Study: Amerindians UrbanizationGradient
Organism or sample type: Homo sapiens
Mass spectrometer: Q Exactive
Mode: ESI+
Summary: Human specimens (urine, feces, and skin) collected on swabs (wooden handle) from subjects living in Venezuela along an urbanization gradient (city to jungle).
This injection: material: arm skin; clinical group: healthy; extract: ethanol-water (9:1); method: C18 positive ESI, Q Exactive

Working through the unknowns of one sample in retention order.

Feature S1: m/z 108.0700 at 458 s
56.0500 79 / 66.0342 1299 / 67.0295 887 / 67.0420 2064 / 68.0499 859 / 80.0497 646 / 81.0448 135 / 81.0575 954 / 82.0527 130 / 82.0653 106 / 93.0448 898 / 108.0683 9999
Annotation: Fragments with one fitting formula: 93.0448 C5H5N2+, 81.0448 C4H5N2+, 80.0497 C5H6N+, 68.0499 C4H6N+, 67.0295 C3H3N2+, 66.0342 C4H4N+. No formula scored well. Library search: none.

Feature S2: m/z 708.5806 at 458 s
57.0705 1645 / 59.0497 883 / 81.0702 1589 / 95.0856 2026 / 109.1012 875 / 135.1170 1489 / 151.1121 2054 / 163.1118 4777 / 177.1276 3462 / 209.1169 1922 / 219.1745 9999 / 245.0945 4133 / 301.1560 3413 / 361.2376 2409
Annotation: Fragments with one fitting formula: 163.1118 C11H15O+, 151.1121 C10H15O+, 135.1170 C10H15+, 109.1012 C8H13+, 95.0856 C7H11+, 81.0702 C6H9+, 59.0497 C3H7O+, 57.0705 C4H9+. No formula scored well. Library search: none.

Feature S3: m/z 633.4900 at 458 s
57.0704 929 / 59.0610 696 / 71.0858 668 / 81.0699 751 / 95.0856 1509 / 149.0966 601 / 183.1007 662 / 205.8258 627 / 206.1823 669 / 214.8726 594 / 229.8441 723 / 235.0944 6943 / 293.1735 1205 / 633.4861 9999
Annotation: Fragments with one fitting formula: 95.0856 C7H11+, 81.0699 C6H9+, 71.0858 C5H11+, 59.0610 C2H7N2+, 57.0704 C4H9+. No formula scored well. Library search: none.

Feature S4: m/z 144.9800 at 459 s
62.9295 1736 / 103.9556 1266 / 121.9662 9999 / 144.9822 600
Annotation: Likely inorganic or metal-containing ion. This scan alone may not settle the call.

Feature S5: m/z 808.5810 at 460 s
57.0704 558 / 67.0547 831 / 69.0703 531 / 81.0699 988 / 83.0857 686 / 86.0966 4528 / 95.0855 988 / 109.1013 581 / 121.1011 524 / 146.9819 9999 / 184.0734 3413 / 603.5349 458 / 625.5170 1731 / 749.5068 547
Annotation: Best ion formula, uncertain: C44H84NNaO8P+. Class: Glycerophospholipids.
Peaks:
- 749.5068 = C41H75NaO8P+ (loss of C3H9N)
- 146.9819 = C2H5NaO4P+
- 109.1013 = C8H13+
- 95.0855 = C7H11+
- 86.0966 = C5H12N+
- 83.0857 = C6H11+
- 81.0699 = C6H9+
- 69.0703 = C5H9+
- 67.0547 = C5H7+
- 57.0704 = C4H9+

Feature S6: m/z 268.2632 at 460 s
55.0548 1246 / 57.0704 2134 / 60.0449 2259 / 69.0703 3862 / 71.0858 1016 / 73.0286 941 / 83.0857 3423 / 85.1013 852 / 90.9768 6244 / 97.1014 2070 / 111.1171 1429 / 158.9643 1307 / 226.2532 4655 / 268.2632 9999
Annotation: Best ion formula, uncertain: C17H34NO+.
Peaks:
- 268.2632 = precursor
- 226.2532 = C15H32N+ (loss of C2H2O)
- 111.1171 = C8H15+
- 97.1014 = C7H13+
- 85.1013 = C6H13+
- 83.0857 = C6H11+
- 71.0858 = C5H11+
- 69.0703 = C5H9+
- 60.0449 = C2H6NO+
- 57.0704 = C4H9+
- 55.0548 = C4H7+
Chance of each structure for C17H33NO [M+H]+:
- N-[(E)-pentadec-2-enyl]acetamide, CCCCCCCCCCCCC=CCNC(C)=O, p=0.37
- other, p=0.63

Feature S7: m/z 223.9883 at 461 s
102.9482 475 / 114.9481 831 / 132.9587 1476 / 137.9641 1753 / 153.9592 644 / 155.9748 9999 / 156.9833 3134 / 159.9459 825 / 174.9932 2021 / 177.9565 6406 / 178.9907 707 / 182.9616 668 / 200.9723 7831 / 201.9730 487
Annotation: Likely inorganic or metal-containing ion.

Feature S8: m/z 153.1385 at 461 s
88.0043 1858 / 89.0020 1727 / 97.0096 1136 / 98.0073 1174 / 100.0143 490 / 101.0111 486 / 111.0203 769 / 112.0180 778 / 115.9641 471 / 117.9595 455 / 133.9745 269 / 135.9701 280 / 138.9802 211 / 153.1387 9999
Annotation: Ion formula C9H17N2+; adduct and structure open. This scan alone may not settle the call.

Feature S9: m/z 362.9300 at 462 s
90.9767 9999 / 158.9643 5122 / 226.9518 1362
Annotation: Probably not a sample metabolite as such: salt cluster ion, C2H9O10SNa6+.

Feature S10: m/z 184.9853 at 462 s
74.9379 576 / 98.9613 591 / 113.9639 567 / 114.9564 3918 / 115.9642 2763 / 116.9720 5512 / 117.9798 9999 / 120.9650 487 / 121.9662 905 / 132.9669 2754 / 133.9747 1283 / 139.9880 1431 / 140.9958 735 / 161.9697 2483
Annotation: Likely inorganic or metal-containing ion.

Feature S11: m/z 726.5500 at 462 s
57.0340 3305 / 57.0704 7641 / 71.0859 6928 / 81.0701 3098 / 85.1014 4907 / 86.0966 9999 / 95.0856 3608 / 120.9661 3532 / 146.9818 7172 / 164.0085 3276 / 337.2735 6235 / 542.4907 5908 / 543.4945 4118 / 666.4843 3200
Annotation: Fragments with one fitting formula: 95.0856 C7H11+, 86.0966 C5H12N+, 85.1014 C6H13+, 81.0701 C6H9+, 71.0859 C5H11+, 57.0704 C4H9+, 57.0340 C3H5O+. Commonly read as 86.0966 (leucine or isoleucine immonium), though other structures fit. No formula scored well. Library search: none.

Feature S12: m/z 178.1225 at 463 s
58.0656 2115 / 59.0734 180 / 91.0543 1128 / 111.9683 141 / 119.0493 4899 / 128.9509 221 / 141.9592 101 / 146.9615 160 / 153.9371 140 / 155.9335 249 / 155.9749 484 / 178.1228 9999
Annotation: Ion C11H16NO+, likely [M]+ of C11H16NO; structure open. This scan alone may not settle the call.
Peaks:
- 178.1228 = precursor
- 119.0493 = C8H7O+ (loss of C3H9N)
- 91.0543 = C7H7+ (loss of C4H9NO)
- 58.0656 = C3H8N+
Chance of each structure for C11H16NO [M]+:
- (2-formylphenyl)methyl-trimethylazanium, C[N+](C)(C)Cc1ccccc1C=O, p=0.31
- trimethyl(phenacyl)azanium, C[N+](C)(C)CC(=O)c1ccccc1, p=0.12
- (3-formylphenyl)methyl-trimethylazanium, C[N+](C)(C)Cc1cccc(C=O)c1, p=0.11
- (4-formylphenyl)methyl-trimethylazanium, C[N+](C)(C)Cc1ccc(C=O)cc1, p=0.09
- other, p=0.37

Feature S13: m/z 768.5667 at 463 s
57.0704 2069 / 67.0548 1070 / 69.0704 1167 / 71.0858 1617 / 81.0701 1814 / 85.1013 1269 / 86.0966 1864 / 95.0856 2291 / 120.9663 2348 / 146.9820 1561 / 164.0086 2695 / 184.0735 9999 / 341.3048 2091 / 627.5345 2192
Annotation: Fragments with one fitting formula: 95.0856 C7H11+, 86.0966 C5H12N+, 85.1013 C6H13+, 81.0701 C6H9+, 71.0858 C5H11+, 69.0704 C5H9+, 67.0548 C5H7+, 57.0704 C4H9+. No formula scored well. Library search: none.

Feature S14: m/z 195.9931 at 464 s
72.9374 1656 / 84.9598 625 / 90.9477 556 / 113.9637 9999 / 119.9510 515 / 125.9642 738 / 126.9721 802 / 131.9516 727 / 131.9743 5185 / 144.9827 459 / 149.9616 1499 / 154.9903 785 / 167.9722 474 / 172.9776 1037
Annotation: Likely inorganic or metal-containing ion.

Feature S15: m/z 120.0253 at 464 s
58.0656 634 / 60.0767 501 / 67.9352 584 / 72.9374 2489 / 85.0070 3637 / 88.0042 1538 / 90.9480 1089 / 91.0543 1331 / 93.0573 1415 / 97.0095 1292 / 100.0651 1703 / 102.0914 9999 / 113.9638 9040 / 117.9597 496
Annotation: No formula scored well. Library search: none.
